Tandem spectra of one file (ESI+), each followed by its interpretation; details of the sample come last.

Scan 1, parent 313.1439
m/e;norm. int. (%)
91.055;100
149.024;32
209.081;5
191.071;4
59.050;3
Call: [M+H]+ of C19H20O4; probably Benzyl butyl phthalate, CCCCOC(=O)c1ccccc1C(=O)OCc1ccccc1 or a near isomer. Class: Benzene and substituted derivatives. Confidence 0.83. Elutes at 100 s. Collision energy 27.5.
Ranked candidates for C19H20O4 [M+H]+: Benzyl butyl phthalate, CCCCOC(=O)c1ccccc1C(=O)OCc1ccccc1 (0.83) | something else (0.17)
Annotated peaks: 209.081: C11H13O4+ | 191.071: C11H11O3+ | 149.024: C8H5O3+ | 91.055: C7H7+

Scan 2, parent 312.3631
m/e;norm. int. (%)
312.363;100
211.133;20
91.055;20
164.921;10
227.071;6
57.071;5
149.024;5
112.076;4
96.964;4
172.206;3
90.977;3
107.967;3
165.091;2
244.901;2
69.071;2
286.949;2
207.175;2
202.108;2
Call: Best ion formula, uncertain: C21H46N+. The call may need more than this one scan. The spectrum may be mixed. Elutes at 99 s. Collision energy 27.5.

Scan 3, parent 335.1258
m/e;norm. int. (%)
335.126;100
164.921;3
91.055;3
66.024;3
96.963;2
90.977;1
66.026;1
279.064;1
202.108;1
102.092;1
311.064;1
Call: Best ion formula, uncertain: C19H20NaO4+. Elutes at 100 s. Collision energy 27.5.

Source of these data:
Organism: Homo sapiens
Instrument: Thermo Q Exactive Orbitrap
Study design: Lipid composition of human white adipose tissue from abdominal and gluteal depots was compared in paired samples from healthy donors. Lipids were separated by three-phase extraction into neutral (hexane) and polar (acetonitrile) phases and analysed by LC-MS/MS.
This injection: material: adipose tissue; clinical group: healthy; extract: acetonitrile phase (polar lipids); sample source: Gluteal WAT; extraction phase: ACN
Title: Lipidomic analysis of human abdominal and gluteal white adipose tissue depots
